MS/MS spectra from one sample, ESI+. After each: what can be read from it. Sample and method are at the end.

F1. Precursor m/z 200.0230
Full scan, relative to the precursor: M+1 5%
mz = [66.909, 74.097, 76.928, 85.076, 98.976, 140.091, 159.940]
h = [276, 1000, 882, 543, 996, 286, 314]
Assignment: Likely inorganic or metal-containing ion. Estimated probability 0.80. Elutes at 5.5 min. CE 35.

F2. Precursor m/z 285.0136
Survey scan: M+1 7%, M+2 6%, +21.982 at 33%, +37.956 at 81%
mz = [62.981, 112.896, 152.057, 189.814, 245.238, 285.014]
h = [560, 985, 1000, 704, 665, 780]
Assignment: Best ion formula, uncertain: C6H15KO8P+. This ion alone may not settle the call. Some main peaks are unassigned, so the spectrum may be mixed. Elutes at 5.6 min. CE 35.

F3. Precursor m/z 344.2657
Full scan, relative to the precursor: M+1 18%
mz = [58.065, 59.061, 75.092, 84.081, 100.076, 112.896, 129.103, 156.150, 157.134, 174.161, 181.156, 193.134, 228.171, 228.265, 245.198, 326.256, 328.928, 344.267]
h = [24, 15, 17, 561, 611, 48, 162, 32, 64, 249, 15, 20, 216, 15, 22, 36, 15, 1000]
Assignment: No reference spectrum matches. Formula: undetermined. Elutes at 5.5 min. CE 35.

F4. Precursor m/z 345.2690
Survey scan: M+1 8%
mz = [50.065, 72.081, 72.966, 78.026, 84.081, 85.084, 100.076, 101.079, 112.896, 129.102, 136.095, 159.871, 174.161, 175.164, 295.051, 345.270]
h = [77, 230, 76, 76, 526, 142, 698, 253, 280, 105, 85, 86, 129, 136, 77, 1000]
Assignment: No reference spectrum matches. Formula: undetermined. Elutes at 5.5 min. CE 35.

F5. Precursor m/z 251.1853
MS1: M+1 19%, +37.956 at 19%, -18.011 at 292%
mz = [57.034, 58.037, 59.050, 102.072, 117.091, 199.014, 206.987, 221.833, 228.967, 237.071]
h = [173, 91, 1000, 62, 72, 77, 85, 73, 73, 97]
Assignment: Tentatively Tetrapropylene glycol, CC(O)COC(C)COC(C)COC(C)CO (C12H26O5, [M+H]+). A better scan would help confirm this. Estimated probability 0.63. Elutes at 5.5 min. CE 35.
Candidates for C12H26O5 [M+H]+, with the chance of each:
  Tetrapropylene glycol, CC(O)COC(C)COC(C)COC(C)CO, p=63%
  CC(O)COC(C)COCC(C)OCC(C)O, p=4%
  something else, p=33%
Fragment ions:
  117.091 C6H13O2+
  59.050 C3H7O+
  57.034 C3H5O+

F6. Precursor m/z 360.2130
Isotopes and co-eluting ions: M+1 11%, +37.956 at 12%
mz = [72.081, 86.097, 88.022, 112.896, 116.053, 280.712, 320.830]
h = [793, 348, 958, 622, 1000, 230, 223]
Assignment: Best ion formula, uncertain: C16H30N3O6+. A better scan would help confirm this. Some main peaks are unassigned, so the spectrum may be mixed. Elutes at 5.5 min. CE 35.

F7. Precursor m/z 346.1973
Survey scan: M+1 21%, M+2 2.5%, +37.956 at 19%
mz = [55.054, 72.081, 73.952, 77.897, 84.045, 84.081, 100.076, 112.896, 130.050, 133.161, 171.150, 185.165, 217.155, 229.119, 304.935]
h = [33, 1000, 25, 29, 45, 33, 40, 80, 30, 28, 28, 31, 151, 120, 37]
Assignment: [M+H]+ of C15H27N3O6; a weak lead is Val-Glu-Val, CC(C)C(N)C(=O)NC(CCC(=O)O)C(=O)NC(C(=O)O)C(C)C or something close to it. Estimated probability 0.50. Elutes at 5.5 min. CE 35.
Fragment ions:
  229.119 C10H17N2O4+
  217.155 C10H21N2O3+
  84.045 C4H6NO+
  72.081 C4H10N+

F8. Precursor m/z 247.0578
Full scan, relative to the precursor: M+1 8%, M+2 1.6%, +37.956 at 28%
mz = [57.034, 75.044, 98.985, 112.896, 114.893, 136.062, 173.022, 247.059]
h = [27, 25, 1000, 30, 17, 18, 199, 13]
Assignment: Likely glycero-3-phospho-(1'-glycerol), O=P(O)(OCC(O)CO)OCC(O)CO (C6H15O8P, [M+H]+). Estimated probability 0.72. Elutes at 5.5 min. CE 35.
Candidates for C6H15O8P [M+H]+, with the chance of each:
  glycero-3-phospho-(1'-glycerol), O=P(O)(OCC(O)CO)OCC(O)CO, p=72%
  O=P(O)(OCC(O)CO)OC(CO)CO, p=4%
  something else, p=24%
Fragment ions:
  247.059 C6H16O8P+ precursor
  173.022 C3H10O6P+ (loss of C3H6O2)
  98.985 H4O4P+

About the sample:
Sample origin: Vibrio cholerae
Acquired on: Thermo Fusion Orbitrap
Study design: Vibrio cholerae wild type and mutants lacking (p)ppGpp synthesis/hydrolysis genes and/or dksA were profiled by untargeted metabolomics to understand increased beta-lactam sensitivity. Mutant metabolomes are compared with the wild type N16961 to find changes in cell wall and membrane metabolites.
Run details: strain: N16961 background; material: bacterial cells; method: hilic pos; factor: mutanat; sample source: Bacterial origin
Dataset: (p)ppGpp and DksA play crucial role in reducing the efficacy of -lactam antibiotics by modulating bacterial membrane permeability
